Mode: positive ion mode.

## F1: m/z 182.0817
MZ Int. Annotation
81.0705 4 C6H9+
97.9680 13
113.9621 4
115.9783 4
139.9608 4
140.0707 100 C7H10NO2+ (C2H2O lost)
141.0649 4
141.9579 14
159.0030 6
159.9678 19
182.0818 25 C9H12NO3+ precursor
Interpretation: C9H12NO3+; most likely C9H11NO3 as [M+H]+. No structure assigned. Confidence 0.87. RT 95 s.

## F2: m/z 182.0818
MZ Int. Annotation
125.0484 14
131.9759 4
137.0586 3
140.0701 100 C7H10NO2+ (C2H2O lost)
141.0741 7
141.9788 3
157.9498 4
157.9739 3
159.9712 13
165.9826 3
177.9772 4
182.0832 24
Interpretation: C9H12NO3+; most likely C9H11NO3 as [M+H]+. No structure assigned. A better scan would help confirm this. Confidence 0.85. RT 98 s.

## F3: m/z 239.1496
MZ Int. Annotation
89.0600 100 C4H9O2+ from *CCOCCO
107.0697 6 C4H11O3+ from *OCCOCCO
133.0865 67
134.0918 6
135.0898 6
151.0253 5
151.0925 4
168.1087 7
176.9715 4
177.0259 10
177.1122 13
178.9695 6
194.9840 5
195.1268 15
239.1471 95 C10H23O6+ precursor
Interpretation: [M+H]+ of C10H22O6, probably pentaethylene glycol, OCCOCCOCCOCCOCCO. A better scan would help confirm this. Confidence 0.86. RT 103 s.
Ranked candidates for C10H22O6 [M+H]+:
  pentaethylene glycol, OCCOCCOCCOCCOCCO 86%
  other 14%

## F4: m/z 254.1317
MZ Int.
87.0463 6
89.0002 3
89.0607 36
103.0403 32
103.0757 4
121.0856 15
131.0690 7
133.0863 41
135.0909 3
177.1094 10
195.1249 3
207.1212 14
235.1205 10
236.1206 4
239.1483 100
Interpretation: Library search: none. No confident formula. RT 106 s.

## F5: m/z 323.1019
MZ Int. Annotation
117.0714 7
142.9988 4
145.0192 14
163.0380 6 C9H7O3+
181.0356 5
183.1517 6
189.0372 10
205.0390 6
207.0541 32 C13H7N2O+
225.0672 9
233.0706 28 C15H9N2O+ (C3H6O3 lost)
251.0796 29 C15H11N2O2+ (C3H4O2 lost)
252.9618 5
253.8737 6
275.9142 5
277.0980 100 C17H13N2O2+ (CH2O2 lost)
278.0993 5
278.9618 5
295.1023 24
300.0389 8
318.2010 5
321.1447 10
Interpretation: Ion formula probably C18H15N2O4+. A better scan would help confirm this. Confidence 0.74. RT 106 s.

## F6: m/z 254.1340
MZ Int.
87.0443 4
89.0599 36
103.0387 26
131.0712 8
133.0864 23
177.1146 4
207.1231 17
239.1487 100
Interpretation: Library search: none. No confident formula. By mass alone: 103.0387 C4H7O3+, 89.0599 C4H9O2+. RT 108 s.

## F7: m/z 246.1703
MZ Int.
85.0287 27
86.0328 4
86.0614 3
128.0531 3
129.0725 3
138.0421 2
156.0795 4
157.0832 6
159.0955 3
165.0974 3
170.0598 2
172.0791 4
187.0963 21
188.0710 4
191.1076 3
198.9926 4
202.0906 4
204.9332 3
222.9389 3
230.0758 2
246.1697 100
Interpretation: Ion formula C12H24NO4+; adduct and structure open. RT 117 s.

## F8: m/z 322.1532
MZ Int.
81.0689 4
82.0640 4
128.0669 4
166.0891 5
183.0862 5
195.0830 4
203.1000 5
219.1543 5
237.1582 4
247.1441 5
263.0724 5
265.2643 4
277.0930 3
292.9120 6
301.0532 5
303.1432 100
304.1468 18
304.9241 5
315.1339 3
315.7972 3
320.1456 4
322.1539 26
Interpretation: Ion formula probably C19H20N3O2+. A better scan would help confirm this. RT 118 s.

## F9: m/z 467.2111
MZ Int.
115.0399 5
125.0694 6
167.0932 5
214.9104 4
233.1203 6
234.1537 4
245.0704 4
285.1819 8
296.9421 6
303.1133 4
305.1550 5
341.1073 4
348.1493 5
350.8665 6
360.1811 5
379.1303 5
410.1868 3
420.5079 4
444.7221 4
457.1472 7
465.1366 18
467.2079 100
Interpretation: Ion formula probably C18H36NaO12+. Another ion of the same compound would help confirm this. RT 125 s.

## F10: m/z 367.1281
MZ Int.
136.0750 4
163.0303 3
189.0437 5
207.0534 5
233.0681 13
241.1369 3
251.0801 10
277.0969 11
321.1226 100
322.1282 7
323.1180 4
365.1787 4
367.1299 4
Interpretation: Ion formula probably C18H18F3N2O3+. A better scan would help confirm this. RT 127 s.

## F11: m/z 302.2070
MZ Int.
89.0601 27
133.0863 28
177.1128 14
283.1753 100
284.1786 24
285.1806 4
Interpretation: Reads as magnesium adduct ion (MgC16H31O2Na+). Confidence 0.53. RT 128 s.

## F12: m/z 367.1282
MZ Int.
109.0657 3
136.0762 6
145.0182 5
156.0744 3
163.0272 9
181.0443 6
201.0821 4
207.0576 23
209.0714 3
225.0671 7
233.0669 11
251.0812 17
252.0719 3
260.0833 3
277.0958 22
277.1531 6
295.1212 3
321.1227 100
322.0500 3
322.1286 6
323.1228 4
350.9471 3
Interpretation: Ion formula probably C18H18F3N2O3+. A better scan would help confirm this. RT 128 s.

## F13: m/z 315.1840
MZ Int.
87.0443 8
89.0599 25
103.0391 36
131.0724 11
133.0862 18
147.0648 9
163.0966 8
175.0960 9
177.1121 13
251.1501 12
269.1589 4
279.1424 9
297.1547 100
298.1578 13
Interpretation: Reads as magnesium adduct ion (MgC15H31O3S+). Confidence 0.50. RT 128 s.

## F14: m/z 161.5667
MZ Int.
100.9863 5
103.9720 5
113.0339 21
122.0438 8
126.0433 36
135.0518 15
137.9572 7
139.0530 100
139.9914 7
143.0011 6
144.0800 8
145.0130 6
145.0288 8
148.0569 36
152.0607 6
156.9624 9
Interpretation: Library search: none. No confident formula. RT 129 s.

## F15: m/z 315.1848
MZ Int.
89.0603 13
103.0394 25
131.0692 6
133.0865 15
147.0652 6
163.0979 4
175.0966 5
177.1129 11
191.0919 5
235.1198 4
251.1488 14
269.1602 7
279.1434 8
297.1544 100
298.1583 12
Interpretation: Reads as magnesium adduct ion (MgC15H31O3S+). Confidence 0.50. RT 129 s.

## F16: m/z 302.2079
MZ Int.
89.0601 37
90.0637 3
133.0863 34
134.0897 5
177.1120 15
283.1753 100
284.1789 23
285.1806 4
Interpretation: Reads as magnesium adduct ion (MgC16H31O2Na+). Confidence 0.53. RT 129 s.

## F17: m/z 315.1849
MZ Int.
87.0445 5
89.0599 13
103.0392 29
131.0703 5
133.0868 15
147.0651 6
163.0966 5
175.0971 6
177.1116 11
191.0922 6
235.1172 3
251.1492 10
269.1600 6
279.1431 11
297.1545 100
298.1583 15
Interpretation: Reads as magnesium adduct ion (MgC15H31O3S+). Confidence 0.50. RT 130 s.

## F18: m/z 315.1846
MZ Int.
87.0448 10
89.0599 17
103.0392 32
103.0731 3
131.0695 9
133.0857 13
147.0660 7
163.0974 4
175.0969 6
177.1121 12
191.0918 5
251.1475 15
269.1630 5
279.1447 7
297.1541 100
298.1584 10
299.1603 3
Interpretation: Reads as magnesium adduct ion (MgC15H31O3S+). Confidence 0.50. RT 131 s.

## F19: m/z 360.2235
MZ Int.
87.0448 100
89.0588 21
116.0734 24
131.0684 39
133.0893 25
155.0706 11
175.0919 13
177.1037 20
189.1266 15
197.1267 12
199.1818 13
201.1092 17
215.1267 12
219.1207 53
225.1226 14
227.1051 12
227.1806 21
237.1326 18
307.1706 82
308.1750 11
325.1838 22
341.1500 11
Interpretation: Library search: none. No confident formula. By mass alone: 155.0706 C8H11O3+, 89.0588 C4H9O2+, 87.0448 C4H7O2+. RT 133 s.

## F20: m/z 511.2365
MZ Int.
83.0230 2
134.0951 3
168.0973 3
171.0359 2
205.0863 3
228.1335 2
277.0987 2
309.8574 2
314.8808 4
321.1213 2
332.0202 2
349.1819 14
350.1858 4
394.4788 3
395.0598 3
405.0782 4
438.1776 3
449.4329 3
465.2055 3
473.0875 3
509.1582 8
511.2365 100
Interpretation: Ion formula probably C20H40NaO13+. Another ion of the same compound would help confirm this. RT 134 s.

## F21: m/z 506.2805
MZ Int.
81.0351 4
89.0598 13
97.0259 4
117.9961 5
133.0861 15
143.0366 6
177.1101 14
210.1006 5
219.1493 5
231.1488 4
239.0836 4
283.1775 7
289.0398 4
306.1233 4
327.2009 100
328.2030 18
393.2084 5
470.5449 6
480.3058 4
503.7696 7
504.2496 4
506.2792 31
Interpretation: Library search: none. No confident formula. By mass alone: 89.0598 C4H9O2+. RT 135 s.

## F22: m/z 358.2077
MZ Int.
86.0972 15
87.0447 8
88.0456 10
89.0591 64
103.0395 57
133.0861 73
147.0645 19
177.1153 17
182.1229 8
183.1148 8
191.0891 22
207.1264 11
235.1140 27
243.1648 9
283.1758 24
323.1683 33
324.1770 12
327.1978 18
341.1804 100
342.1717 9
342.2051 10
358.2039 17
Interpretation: Reads as magnesium adduct ion (MgC16H33N3O2Cl+). Confidence 0.54. RT 139 s.

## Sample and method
Organism: Homo sapiens
MS platform: maXis impact HD
Method: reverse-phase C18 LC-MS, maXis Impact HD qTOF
Material: stool (fecal swab)
Extract: 90% ethanol-water
Data set: American Gut Phase 1 - Metabolomics
